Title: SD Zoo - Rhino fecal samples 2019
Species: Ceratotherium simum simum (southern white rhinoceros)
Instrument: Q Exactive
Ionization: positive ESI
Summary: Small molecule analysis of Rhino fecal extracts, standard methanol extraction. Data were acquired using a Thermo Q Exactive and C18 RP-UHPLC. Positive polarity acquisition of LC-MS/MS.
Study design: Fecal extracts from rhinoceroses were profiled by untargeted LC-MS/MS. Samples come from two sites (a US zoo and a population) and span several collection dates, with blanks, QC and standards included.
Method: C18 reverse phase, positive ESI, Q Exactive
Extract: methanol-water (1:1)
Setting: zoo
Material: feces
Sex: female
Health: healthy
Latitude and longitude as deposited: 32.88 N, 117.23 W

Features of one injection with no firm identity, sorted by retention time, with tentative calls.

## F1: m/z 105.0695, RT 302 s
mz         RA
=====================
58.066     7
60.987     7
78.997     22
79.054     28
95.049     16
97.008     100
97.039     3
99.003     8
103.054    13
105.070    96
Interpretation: Ion formula C8H9+; adduct and structure open. Some main peaks are unassigned, so the spectrum may be mixed.

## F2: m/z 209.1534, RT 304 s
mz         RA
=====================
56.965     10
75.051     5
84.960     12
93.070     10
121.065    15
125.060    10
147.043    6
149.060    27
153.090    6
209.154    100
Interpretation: Ion formula C13H21O2+; adduct and structure open. This scan alone may not settle the call.

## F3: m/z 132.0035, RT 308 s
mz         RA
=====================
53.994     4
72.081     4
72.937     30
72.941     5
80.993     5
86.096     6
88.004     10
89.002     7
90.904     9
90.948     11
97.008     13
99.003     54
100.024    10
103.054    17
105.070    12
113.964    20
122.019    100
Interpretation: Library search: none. No formula scored well.

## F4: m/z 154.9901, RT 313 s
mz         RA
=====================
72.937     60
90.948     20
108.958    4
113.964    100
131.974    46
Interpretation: Likely inorganic or metal-containing ion. Confidence 0.80.

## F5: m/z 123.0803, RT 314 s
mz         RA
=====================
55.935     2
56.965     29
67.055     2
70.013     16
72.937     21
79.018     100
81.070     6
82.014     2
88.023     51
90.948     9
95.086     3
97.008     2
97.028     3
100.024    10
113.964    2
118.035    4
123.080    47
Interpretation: Peaks explained: 81.070 C6H9+, 79.018 C5H3O+. C8H11O+; most likely C8H10O as [M+H]+. No structure assigned.

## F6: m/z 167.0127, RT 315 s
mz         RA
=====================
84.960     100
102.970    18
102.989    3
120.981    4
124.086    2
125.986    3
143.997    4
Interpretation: Likely inorganic or metal-containing ion. Confidence 0.80.

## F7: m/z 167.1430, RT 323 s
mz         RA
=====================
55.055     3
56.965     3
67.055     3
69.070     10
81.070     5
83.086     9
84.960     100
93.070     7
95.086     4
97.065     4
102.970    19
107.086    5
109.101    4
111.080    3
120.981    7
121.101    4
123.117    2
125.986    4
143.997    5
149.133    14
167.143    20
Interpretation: Assigned ions: 149.133 C11H17+, 107.086 C8H11+, 93.070 C7H9+, 83.086 C6H11+, 81.070 C6H9+, 69.070 C5H9+. Ion formula C11H19O+; adduct and structure open. Some main peaks are unassigned, so the spectrum may be mixed.

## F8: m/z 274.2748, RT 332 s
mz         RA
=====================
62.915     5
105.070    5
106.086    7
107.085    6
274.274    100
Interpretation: C16H36NO2+; most likely C16H35NO2 as [M+H]+. No structure assigned. This scan alone may not settle the call. Confidence 0.77.
Ranked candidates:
- 0.31 Lauryldiethanolamine, CCCCCCCCCCCCN(CCO)CCO as [M+H]+
- 0.27 Palmitic acid, CCCCCCCCCCCCCCCC(=O)O as [M+NH4]+
- 0.42 not listed

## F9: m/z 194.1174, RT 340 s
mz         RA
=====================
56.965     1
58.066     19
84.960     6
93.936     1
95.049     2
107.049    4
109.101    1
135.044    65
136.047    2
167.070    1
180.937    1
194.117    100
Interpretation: Fragments: 135.044 C8H7O2+, 107.049 C7H7O+, 58.066 C3H8N+. Tentatively (4-carboxyphenyl)methyl-trimethylazanium, C[N+](C)(C)Cc1ccc(C(=O)O)cc1 (C11H16NO2, [M]+). Confidence 0.57.
Ranked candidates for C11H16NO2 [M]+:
- 0.57 (4-carboxyphenyl)methyl-trimethylazanium, C[N+](C)(C)Cc1ccc(C(=O)O)cc1
- 0.06 (3-carboxyphenyl)methyl-trimethylazanium, C[N+](C)(C)Cc1cccc(C(=O)O)c1
- 0.37 not listed

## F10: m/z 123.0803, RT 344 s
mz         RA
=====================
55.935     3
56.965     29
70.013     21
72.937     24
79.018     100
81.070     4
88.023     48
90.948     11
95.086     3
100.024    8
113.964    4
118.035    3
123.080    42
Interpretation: C8H11O+; most likely C8H10O as [M+H]+. No structure assigned.

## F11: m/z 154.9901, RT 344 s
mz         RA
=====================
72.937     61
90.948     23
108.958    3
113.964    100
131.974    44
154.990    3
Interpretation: Likely inorganic or metal-containing ion. Confidence 0.80.

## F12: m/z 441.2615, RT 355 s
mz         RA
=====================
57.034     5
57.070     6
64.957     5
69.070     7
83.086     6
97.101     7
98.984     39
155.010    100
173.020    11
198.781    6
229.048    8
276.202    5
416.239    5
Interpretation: Fragment formulas: 229.048 C6H14O7P+, 173.020 C3H10O6P+, 155.010 C3H8O5P+, 98.984 H4O4P+. A weak lead: LPG O-14:1, C20H41O8P, [M+H]+. Confidence 0.63.

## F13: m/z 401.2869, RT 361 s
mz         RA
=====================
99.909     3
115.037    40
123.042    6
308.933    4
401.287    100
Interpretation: C20H42NaO6+; most likely C20H42O6 as [M+Na]+. No structure assigned. This scan alone may not settle the call. Confidence 0.80.

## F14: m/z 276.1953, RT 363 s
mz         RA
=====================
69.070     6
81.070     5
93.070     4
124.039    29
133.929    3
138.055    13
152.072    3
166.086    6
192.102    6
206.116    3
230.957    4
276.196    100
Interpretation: Fragment formulas: 192.102 C11H14NO2+, 166.086 C9H12NO2+, 138.055 C7H8NO2+, 124.039 C6H6NO2+, 81.070 C6H9+, 69.070 C5H9+. C17H26NO2+; most likely C17H25NO2 as [M+H]+. No structure assigned. Confidence 0.90.
Ranked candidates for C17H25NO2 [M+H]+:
- 0.20 CCC1Oc2cc[nH]c(=O)c2C2C(C)CC(C)CC12C
- 0.09 CC1CC(C)C2c3c(ccn(O)c3=O)CC(C)C2(C)C1
- 0.71 not listed

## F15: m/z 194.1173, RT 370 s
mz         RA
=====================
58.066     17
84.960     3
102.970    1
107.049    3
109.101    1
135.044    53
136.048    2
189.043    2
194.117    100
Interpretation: Fragments: 135.044 C8H7O2+, 107.049 C7H7O+, 58.066 C3H8N+. Tentatively (4-carboxyphenyl)methyl-trimethylazanium, C[N+](C)(C)Cc1ccc(C(=O)O)cc1 (C11H16NO2, [M]+). Confidence 0.57.
Ranked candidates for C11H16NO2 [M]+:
- 0.57 (4-carboxyphenyl)methyl-trimethylazanium, C[N+](C)(C)Cc1ccc(C(=O)O)cc1
- 0.06 (3-carboxyphenyl)methyl-trimethylazanium, C[N+](C)(C)Cc1cccc(C(=O)O)c1
- 0.37 not listed

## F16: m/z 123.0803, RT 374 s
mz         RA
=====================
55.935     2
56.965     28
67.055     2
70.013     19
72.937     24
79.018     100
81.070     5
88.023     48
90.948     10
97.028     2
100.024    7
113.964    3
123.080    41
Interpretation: Peaks explained: 81.070 C6H9+, 79.018 C5H3O+. C8H11O+; most likely C8H10O as [M+H]+. No structure assigned.

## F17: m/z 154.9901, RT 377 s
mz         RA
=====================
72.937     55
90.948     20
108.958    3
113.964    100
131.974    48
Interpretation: Likely inorganic or metal-containing ion. Confidence 0.80.

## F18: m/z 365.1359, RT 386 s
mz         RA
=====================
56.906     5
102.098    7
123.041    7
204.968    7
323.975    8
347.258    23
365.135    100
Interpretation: Best ion formula, uncertain: C20H22NaO5+. This scan alone may not settle the call.

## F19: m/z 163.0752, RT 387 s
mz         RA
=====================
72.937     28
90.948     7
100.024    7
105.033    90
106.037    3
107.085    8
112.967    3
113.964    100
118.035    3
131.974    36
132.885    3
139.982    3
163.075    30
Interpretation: Fragments: 107.085 C8H11+, 105.033 C7H5O+. Ion formula C10H11O2+; adduct and structure open. Some main peaks are unassigned, so the spectrum may be mixed.
